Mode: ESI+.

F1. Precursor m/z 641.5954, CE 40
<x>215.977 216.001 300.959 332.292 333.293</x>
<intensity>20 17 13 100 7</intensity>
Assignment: Ion formula probably C40H78N2NaO2+. Another ion of the same compound would help confirm this. Retention 10.7 min.

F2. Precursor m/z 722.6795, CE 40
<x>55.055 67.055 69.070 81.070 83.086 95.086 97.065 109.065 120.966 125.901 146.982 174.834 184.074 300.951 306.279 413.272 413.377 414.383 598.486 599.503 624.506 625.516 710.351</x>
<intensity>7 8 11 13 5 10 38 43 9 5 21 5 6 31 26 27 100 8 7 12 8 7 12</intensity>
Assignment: Ion formula probably C49H88NO2+. Retention 10.7 min.

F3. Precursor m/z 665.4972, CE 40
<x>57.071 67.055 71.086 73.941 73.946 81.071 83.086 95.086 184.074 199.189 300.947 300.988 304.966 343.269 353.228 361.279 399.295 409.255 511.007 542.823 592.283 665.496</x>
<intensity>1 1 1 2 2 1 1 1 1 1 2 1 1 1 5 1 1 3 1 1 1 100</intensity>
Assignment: Ion formula probably C37H70NaO8+. Retention 10.7 min.

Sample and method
Source: Triticum aestivum
Instrument: Thermo Q Exactive HF-X Orbitrap
Extract: 80% methanol
Material: grain
Method: positive polarity, C18
Strain: Zhoumai 22
Sample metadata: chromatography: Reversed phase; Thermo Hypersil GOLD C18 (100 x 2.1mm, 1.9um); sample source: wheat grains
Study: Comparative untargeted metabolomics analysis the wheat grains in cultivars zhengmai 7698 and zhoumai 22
